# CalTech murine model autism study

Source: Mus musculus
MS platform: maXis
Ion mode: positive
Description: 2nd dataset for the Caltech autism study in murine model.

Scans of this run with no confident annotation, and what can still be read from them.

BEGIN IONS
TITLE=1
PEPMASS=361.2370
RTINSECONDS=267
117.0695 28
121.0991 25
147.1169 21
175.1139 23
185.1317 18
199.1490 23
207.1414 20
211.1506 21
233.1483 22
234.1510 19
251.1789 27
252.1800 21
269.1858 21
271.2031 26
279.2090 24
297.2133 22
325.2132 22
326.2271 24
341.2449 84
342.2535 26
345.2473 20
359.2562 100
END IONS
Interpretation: Best ion formula, uncertain: C22H33O4+. Much of the strong signal is not assigned to this ion.

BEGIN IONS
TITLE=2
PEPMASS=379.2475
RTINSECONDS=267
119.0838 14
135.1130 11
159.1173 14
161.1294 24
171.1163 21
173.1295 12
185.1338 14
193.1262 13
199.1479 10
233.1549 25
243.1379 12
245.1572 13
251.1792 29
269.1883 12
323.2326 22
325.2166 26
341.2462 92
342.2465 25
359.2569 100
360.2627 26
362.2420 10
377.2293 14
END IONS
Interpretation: Ion formula C22H35O5+; adduct and structure open. Much of the strong signal is not assigned to this ion.

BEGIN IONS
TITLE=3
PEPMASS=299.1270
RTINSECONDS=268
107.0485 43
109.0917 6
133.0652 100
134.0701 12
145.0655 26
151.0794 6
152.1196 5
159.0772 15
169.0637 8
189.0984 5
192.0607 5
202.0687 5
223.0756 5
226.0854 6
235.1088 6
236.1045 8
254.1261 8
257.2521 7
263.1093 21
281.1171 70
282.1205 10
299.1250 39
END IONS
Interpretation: [M+H]+ of C18H18O4; best candidate, uncertain: Enterolactone, O=C1OCC(Cc2cccc(O)c2)C1Cc1cccc(O)c1. Estimated probability 0.58.
Ranked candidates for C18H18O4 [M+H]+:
Enterolactone, O=C1OCC(Cc2cccc(O)c2)C1Cc1cccc(O)c1: 0.58
3,4-bis[(4-hydroxyphenyl)methyl]oxolan-2-one, O=C1OCC(Cc2ccc(O)cc2)C1Cc1ccc(O)cc1: 0.05
something else: 0.37
Annotated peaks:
m/z 299.1250 precursor
m/z 281.1171 C18H17O3+ (loss of H2O)
m/z 223.0756 C15H11O2+ (loss of C3H8O2)
m/z 169.0637 C12H9O+
m/z 133.0652 C9H9O+
m/z 107.0485 C7H7O+

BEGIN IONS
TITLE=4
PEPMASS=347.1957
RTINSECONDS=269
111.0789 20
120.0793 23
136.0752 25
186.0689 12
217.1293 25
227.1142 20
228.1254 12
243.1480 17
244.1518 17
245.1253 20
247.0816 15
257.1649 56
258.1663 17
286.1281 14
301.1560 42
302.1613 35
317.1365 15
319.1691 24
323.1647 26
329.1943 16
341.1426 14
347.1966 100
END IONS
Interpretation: Best ion formula, uncertain: C19H27N2O4+.

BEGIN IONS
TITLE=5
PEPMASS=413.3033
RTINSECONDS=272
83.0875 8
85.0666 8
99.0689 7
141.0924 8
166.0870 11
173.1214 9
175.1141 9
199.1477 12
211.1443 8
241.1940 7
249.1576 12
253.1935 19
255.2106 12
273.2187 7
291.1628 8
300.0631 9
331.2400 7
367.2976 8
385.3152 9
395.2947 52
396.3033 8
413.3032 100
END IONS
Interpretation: Best ion formula, uncertain: C27H41O3+.

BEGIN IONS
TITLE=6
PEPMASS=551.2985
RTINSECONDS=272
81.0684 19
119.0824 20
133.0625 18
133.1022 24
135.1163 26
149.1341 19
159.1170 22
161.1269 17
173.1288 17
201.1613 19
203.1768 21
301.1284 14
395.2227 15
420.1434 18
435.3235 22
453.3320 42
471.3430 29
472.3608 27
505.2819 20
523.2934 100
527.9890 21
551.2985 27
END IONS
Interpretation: Best ion formula, uncertain: C28H48NaO7S+. A better scan would help confirm this.

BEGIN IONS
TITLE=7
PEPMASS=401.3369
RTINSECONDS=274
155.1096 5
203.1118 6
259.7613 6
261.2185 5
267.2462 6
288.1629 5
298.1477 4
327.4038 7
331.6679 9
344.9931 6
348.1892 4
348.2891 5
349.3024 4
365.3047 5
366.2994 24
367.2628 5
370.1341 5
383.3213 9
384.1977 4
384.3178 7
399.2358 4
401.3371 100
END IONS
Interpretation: Mass differences fit H2O + NH3 to 366.2994.

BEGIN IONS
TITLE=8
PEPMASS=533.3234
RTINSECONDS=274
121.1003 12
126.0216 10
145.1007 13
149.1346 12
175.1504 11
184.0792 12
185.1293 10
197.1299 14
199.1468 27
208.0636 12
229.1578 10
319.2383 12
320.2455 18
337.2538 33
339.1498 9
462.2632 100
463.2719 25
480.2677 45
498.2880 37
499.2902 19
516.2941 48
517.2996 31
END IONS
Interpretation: Tentatively Taurocholic acid, CC(CCC(=O)NCCS(=O)(=O)O)C1CCC2C3C(O)CC4CC(O)CCC4(C)C3CC(O)C12C or a related isomer (C26H45NO7S, [M+NH4]+). Likely class: Steroids and steroid derivatives. Estimated probability 0.56.
Ranked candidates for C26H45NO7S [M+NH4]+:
Taurocholic acid, CC(CCC(=O)NCCS(=O)(=O)O)C1CCC2C3C(O)CC4CC(O)CCC4(C)C3CC(O)C12C: 0.10
something else: 0.90
Annotated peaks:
m/z 498.2880 C26H44NO6S+ (loss of H2O + NH3)
m/z 463.2719 C23H43O7S+ (loss of C3H6N2)
m/z 337.2538 C21H37OS+
m/z 320.2455 C19H32N2O2+•
m/z 319.2383 C19H31N2O2+
m/z 229.1578 C16H21O+
m/z 208.0636 C7H14NO4S+
m/z 199.1468 C15H19+
m/z 184.0792 C9H14NOS+
m/z 175.1504 C10H23S+
m/z 145.1007 C11H13+
m/z 126.0216 C2H8NO3S+
m/z 121.1003 C9H13+

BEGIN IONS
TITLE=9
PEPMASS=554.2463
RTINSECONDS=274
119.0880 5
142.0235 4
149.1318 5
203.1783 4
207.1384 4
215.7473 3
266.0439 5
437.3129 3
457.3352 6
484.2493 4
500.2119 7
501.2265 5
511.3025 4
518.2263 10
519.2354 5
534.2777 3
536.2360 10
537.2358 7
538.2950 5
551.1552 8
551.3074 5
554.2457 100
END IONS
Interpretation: Mass differences fit H2O to 536.2360. Small ions: 149.1318 C11H17+.

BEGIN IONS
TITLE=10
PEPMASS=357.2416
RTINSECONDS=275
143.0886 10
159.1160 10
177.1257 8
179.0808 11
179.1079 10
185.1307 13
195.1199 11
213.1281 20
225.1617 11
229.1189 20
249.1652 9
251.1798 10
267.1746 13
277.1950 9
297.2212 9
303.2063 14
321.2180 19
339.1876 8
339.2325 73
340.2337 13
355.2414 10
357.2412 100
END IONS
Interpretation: Ion formula C23H33O3+; adduct and structure open.

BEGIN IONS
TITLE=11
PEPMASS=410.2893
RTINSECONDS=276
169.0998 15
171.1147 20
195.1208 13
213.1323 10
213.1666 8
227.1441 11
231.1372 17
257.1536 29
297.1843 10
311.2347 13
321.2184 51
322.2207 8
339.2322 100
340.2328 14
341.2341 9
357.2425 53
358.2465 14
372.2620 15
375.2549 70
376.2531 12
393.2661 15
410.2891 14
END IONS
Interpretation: C23H40NO5+; most likely C23H36O5 as [M+NH4]+. No structure assigned.

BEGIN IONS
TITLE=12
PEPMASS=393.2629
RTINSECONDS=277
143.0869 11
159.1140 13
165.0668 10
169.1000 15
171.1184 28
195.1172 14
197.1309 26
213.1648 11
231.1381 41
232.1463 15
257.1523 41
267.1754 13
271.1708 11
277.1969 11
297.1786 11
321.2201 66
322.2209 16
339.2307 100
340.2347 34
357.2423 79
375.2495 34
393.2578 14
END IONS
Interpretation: Best ion formula, uncertain: C23H37O5+. Another ion of the same compound would help confirm this. Estimated probability 0.87.
Annotated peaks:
m/z 393.2578 precursor
m/z 357.2423 C23H33O3+ (loss of 2 H2O)
m/z 339.2307 C23H31O2+ (loss of 3 H2O)
m/z 321.2201 C23H29O+ (loss of H8O4)
m/z 231.1381 C15H19O2+
m/z 195.1172 C15H15+
m/z 169.1000 C13H13+

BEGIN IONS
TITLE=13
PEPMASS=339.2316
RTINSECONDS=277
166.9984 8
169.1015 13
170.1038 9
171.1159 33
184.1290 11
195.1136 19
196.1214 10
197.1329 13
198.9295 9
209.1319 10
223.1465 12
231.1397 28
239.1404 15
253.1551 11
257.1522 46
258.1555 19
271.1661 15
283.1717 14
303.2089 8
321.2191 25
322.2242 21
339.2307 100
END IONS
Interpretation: Best ion formula, uncertain: C23H31O2+.

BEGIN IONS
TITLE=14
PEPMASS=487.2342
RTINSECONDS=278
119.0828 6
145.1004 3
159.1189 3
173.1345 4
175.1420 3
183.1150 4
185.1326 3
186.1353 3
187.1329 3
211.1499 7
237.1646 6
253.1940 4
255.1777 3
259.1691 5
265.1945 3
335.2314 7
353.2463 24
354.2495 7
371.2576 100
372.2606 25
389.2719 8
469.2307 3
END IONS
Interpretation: Best ion formula, uncertain: C24H39O8S+. A better scan would help confirm this. Much of the strong signal is not assigned to this ion.

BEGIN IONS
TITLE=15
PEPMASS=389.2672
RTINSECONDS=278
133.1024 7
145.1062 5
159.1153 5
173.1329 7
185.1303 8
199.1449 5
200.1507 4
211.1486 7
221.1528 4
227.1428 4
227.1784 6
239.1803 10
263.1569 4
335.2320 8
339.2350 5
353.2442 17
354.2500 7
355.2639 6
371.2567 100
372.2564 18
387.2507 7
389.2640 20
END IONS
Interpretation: C24H37O4+; most likely C24H36O4 as [M+H]+. No structure assigned. A better scan would help confirm this. Estimated probability 0.83.
Ranked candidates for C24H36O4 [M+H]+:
3,12-Diketocholanic acid, CC(CCC(=O)O)C1CCC2C3CCC4CC(=O)CCC4(C)C3CC(=O)C12C: 0.22
3alpha-Hydroxy-12-oxo-5beta-chol-8-en-24-oic Acid, CC(CCC(=O)O)C1CCC2C3=C(CC(=O)C21C)C1(C)CCC(O)CC1CC3: 0.06
3,11-Dioxo-5beta-cholan-24-oic Acid, CC(CCC(=O)O)C1CCC2C3CCC4CC(=O)CCC4(C)C3C(=O)CC12C: 0.04
3,6-Diketocholanic acid, CC(CCC(=O)O)C1CCC2C3CC(=O)C4CC(=O)CCC4(C)C3CCC12C: 0.03
3,7-Diketocholanic acid, CC(CCC(=O)O)C1CCC2C3C(=O)CC4CC(=O)CCC4(C)C3CCC12C: 0.03
something else: 0.62
Annotated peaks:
m/z 389.2640 precursor
m/z 371.2567 C24H35O3+ (loss of H2O)
m/z 227.1784 C17H23+
m/z 227.1428 C16H19O+
m/z 221.1528 C14H21O2+
m/z 173.1329 C13H17+

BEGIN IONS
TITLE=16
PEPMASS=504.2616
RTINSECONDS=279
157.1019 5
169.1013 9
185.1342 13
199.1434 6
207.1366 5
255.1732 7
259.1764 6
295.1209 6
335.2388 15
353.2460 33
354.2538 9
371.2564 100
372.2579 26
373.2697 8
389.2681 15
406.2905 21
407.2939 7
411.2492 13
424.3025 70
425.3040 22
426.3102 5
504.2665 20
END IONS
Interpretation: Best ion formula, uncertain: C24H42NO8S+. A better scan would help confirm this.

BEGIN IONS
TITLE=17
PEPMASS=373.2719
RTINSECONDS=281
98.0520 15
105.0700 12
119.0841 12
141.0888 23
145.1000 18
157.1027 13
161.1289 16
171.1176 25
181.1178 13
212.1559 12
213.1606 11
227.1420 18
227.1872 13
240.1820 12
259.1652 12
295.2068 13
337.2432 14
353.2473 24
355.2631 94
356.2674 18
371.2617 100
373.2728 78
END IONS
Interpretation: Best ion formula, uncertain: C24H37O3+. A better scan would help confirm this.

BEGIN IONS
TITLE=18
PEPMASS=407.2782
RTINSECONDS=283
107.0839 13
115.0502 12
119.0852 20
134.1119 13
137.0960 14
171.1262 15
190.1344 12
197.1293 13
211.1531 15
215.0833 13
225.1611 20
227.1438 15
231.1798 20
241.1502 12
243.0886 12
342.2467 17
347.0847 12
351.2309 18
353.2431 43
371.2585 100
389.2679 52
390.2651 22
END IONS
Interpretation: C24H39O5+; most likely C24H38O5 as [M+H]+. No structure assigned.

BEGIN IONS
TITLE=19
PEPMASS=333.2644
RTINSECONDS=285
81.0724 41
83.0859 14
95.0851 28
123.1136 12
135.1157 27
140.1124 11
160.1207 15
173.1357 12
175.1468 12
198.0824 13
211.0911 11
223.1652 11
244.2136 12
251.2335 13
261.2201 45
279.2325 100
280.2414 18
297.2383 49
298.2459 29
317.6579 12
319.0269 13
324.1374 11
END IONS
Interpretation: Ion formula C18H37O5+; adduct and structure open. A better scan would help confirm this.

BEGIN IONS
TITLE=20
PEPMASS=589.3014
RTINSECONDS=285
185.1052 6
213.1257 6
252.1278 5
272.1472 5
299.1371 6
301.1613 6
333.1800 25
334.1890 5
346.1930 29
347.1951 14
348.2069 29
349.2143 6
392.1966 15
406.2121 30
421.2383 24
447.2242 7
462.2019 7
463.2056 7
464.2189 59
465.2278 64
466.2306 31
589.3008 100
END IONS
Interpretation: C33H41N4O6+; most likely C33H40N4O6 as [M+H]+. No structure assigned. Likely class: Tetrapyrroles and derivatives. Estimated probability 0.83.
Ranked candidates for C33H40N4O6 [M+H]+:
CC=C1C(=CC2=NC(=Cc3[nH]c(CC4NC(=O)C(CC)=C4C)c(C)c3CCC(=O)O)C(CCC(=O)O)=C2C)NC(=O)C1C (in silico): 0.13
something else: 0.87
Annotated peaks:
m/z 589.3008 precursor
m/z 465.2278 C31H31NO3+•
m/z 464.2189 C28H32O6+•
m/z 462.2019 C26H28N3O5+
m/z 421.2383 C28H29N4+
m/z 406.2121 C24H28N3O3+
m/z 392.1966 C23H26N3O3+
m/z 349.2143 C24H29O2+
m/z 348.2069 C22H26N3O+
m/z 346.1930 C24H26O2+•
m/z 333.1800 C18H25N2O4+
m/z 299.1371 C17H19N2O3+

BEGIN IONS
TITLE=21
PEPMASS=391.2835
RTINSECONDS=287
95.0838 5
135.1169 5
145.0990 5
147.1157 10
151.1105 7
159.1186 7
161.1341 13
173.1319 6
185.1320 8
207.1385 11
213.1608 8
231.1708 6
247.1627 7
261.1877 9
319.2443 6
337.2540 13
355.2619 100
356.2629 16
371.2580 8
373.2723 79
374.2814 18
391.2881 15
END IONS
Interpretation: Tentatively cholic acid, CC(CCC(=O)O)C1CCC2C3C(O)CC4CC(O)CCC4(C)C3CC(O)C12C or a related isomer (C24H40O5, [M+H-H2O]+). Likely class: Steroids and steroid derivatives. Estimated probability 0.58.
Ranked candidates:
3beta-Hydroxy-11-oxo-5beta-cholan-24-oic Acid, CC(CCC(=O)O)C1CCC2C3CCC4CC(O)CCC4(C)C3C(=O)CC12C as [M+H]+: 0.06
cholic acid, CC(CCC(=O)O)C1CCC2C3C(O)CC4CC(O)CCC4(C)C3CC(O)C12C as [M+H-H2O]+: 0.04
3a,7k-chenodeoxy-cholic-acid, CC(CCC(=O)O)C1CCC2C3C(=O)CC4CC(O)CCC4(C)C3CCC12C as [M+H]+: 0.04
something else: 0.86
Annotated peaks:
m/z 374.2814 C24H38O3+•
m/z 373.2723 C24H37O3+ (loss of H2O)
m/z 355.2619 C24H35O2+ (loss of 2 H2O)
m/z 185.1320 C14H17+
m/z 173.1319 C13H17+
m/z 151.1105 C10H15O+
m/z 147.1157 C11H15+
m/z 135.1169 C10H15+

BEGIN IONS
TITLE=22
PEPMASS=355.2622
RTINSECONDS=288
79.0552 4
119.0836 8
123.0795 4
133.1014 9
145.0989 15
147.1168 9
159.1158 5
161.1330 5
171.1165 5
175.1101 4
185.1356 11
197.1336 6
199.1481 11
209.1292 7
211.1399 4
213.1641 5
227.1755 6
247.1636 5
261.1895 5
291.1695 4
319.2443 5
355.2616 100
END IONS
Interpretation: Ion formula C24H35O2+; adduct and structure open.
